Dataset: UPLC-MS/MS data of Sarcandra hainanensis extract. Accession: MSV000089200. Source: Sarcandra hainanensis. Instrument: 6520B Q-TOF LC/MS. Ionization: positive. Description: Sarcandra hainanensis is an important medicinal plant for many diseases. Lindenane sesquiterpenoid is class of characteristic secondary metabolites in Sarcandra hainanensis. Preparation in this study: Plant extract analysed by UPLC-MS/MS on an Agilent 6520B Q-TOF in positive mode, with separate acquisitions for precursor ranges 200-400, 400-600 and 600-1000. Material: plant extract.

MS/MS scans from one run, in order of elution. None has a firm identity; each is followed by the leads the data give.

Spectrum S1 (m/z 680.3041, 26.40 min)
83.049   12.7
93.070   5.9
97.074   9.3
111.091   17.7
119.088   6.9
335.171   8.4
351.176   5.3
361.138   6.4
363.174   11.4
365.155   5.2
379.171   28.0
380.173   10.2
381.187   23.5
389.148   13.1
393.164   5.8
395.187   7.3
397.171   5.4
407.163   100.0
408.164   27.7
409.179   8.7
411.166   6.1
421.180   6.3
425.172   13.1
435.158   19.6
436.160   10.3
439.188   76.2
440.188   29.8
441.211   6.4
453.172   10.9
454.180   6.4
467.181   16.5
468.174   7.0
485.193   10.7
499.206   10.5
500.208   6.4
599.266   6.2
Small ions: 111.091 C6H11N2+, 93.070 C7H9+, 83.049 C5H7O+. No confident formula. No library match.

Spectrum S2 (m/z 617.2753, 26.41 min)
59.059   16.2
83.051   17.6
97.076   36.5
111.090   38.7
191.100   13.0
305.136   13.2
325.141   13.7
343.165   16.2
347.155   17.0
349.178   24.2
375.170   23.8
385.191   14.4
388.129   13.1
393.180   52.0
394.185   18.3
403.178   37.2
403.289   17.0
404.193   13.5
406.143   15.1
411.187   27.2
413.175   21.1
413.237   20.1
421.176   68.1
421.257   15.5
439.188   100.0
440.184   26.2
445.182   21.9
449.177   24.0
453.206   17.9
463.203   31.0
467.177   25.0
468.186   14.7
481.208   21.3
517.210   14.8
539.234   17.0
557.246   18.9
Small ions: 97.076 C5H9N2+, 59.059 C2H7N2+. No confident formula. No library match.

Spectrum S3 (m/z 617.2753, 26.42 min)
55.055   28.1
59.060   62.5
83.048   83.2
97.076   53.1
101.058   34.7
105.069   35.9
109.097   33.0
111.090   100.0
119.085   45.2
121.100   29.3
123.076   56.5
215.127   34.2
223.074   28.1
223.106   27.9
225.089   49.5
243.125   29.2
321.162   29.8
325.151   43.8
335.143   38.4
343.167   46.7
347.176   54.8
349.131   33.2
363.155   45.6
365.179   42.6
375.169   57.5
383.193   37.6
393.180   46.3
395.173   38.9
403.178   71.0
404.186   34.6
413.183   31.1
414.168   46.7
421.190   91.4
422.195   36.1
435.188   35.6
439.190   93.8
Small ions: 121.100 C9H13+, 119.085 C9H11+, 105.069 C8H9+, 97.076 C5H9N2+, 59.060 C2H7N2+. No confident formula. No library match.

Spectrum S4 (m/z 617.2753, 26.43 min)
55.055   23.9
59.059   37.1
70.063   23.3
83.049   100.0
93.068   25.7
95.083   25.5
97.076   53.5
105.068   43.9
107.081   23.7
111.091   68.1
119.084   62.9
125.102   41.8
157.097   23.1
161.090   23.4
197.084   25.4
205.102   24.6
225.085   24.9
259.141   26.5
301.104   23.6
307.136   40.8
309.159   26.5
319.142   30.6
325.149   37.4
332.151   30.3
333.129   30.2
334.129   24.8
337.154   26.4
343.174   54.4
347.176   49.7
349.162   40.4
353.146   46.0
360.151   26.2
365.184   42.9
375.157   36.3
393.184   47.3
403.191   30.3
Small ions: 111.091 C6H11N2+, 97.076 C5H9N2+, 55.055 C4H7+. No confident formula. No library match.

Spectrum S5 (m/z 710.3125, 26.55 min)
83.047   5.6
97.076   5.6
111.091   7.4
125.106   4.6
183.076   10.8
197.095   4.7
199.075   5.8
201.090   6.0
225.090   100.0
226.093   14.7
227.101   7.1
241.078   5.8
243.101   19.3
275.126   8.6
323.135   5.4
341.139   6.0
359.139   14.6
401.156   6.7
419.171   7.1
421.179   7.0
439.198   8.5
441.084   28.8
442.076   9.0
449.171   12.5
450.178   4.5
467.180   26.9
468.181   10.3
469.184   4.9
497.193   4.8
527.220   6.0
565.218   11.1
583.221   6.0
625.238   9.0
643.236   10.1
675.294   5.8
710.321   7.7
Small ions: 111.091 C6H11N2+, 97.076 C5H9N2+. No confident formula. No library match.

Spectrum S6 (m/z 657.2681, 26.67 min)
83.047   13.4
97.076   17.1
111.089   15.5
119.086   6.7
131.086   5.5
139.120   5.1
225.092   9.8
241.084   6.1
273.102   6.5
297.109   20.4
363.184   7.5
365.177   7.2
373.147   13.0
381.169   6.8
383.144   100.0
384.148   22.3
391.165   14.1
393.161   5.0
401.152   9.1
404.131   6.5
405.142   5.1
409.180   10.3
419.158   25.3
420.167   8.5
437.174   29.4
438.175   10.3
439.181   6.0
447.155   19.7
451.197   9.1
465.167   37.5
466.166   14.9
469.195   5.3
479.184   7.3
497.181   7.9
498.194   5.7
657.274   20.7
Small ions: 131.086 C10H11+, 119.086 C9H11+, 97.076 C5H9N2+. No confident formula. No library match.

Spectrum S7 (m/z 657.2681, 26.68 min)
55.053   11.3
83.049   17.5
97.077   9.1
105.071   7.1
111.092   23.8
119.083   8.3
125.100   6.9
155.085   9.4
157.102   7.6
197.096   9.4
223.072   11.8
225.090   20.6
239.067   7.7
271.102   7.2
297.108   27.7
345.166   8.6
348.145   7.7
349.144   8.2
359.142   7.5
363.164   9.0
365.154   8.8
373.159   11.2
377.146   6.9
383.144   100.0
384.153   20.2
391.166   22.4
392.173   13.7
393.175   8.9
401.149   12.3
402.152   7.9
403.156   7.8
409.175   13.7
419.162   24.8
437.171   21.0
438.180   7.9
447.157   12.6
Small ions: 157.102 C12H13+, 155.085 C12H11+, 111.092 C6H11N2+. No confident formula. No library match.

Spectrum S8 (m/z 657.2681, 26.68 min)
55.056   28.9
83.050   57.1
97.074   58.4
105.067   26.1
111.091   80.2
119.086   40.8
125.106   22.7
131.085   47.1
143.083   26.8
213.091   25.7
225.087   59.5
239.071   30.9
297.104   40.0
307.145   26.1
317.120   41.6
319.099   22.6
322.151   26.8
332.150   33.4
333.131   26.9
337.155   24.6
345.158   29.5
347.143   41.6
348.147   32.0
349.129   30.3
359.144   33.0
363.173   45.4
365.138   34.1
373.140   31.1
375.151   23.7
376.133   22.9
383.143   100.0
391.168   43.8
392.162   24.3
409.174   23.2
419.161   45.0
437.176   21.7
Small ions: 131.085 C10H11+, 125.106 C7H13N2+, 119.086 C9H11+, 111.091 C6H11N2+, 83.050 C5H7O+. No confident formula. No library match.
